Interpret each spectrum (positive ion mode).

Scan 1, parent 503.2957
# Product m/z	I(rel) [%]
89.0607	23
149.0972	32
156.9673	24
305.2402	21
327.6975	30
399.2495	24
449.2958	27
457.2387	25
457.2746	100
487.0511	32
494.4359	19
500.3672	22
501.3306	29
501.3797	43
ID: Small ions: 149.0972 C10H13O+, 89.0607 C4H9O2+. Often a marker: 89.0607 (polyethylene glycol unit); isomers are possible. Elutes at 10.4 min.

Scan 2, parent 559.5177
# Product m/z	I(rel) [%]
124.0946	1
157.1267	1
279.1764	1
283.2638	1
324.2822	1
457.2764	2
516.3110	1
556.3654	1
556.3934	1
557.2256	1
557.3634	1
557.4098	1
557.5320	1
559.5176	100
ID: Tentative composition C34H68N2NaO2+. This ion alone may not settle the call. Elutes at 10.4 min.

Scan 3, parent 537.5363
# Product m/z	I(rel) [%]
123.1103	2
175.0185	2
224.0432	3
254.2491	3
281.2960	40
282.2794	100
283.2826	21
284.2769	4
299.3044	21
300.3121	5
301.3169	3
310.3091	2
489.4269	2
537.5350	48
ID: Tentatively N-[2-(hexadecanoylamino)ethyl]hexadecanamide, CCCCCCCCCCCCCCCC(=O)NCCNC(=O)CCCCCCCCCCCCCCC or a related isomer (C34H68N2O2, [M+H]+). Elutes at 10.4 min.
Peaks:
  537.5350 = precursor
  299.3044 = C18H39N2O+
  282.2794 = C18H36NO+
  281.2960 = C18H37N2+
Candidates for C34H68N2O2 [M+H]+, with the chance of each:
  66% N-[2-(hexadecanoylamino)ethyl]hexadecanamide, CCCCCCCCCCCCCCCC(=O)NCCNC(=O)CCCCCCCCCCCCCCC
  34% not listed

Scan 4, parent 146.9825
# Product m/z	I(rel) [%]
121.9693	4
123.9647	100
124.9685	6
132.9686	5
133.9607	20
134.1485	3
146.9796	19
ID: Likely inorganic or metal-containing ion. Elutes at 10.3 min.

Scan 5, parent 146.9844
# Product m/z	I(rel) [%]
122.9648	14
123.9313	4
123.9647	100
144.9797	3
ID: Likely inorganic or metal-containing ion. Elutes at 10.3 min.

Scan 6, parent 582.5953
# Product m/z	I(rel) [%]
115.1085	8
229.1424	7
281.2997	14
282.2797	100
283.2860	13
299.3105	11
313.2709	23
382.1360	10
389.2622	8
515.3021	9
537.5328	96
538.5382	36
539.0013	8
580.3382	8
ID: Tentative composition C36H76N3O2+. A better scan would help confirm this. Elutes at 10.4 min.

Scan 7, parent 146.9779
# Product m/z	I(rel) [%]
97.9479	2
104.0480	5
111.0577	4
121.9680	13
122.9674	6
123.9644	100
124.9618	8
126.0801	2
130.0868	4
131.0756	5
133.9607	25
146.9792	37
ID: Likely inorganic or metal-containing ion. Elutes at 10.3 min.

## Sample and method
Sample origin: Homo sapiens
Acquired on: maXis impact HD
Method: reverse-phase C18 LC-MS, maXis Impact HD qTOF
Extract: 90% ethanol-water
Material: stool (fecal swab)
Dataset: American Gut Phase 1 - Metabolomics
